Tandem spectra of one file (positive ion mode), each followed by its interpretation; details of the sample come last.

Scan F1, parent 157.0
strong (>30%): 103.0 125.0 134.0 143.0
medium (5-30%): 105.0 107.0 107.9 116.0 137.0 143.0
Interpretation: Reads as inorganic or metal-containing ion. Observed at 28.5 min.

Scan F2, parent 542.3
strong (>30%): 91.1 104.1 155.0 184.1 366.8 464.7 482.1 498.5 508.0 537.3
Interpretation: Tentative composition C26H50NNaO7P+. This ion alone may not settle the call. Observed at 32.9 min.

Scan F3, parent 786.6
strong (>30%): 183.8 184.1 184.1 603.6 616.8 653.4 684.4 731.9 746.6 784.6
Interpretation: Tentative composition C44H85NO8P+. Observed at 28.9 min.

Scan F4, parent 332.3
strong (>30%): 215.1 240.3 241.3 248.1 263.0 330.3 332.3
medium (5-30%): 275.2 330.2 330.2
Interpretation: Tentative composition C23H42N+. Observed at 37.7 min.

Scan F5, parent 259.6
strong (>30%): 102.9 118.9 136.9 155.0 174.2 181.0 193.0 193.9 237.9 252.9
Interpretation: Reads as inorganic or metal-containing ion. Observed at 34.6 min.

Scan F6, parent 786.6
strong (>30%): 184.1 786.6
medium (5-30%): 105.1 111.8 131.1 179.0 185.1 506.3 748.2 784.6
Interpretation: Tentative composition C44H85NO8P+. Observed at 31.1 min.

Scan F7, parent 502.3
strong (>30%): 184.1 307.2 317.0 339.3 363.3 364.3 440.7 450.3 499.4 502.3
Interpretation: Tentative composition C23H46NNaO7P+. This ion alone may not settle the call. Observed at 34.0 min.

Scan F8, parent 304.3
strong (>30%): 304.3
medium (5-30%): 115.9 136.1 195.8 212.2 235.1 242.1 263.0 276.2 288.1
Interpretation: Tentative composition C21H38N+. This scan alone may not settle the call. Observed at 36.9 min.

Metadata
Organism or sample type: Mus musculus
Instrument: maXis
Sample: material: brain
Title: Autism MIA mouse model 20140808
MassIVE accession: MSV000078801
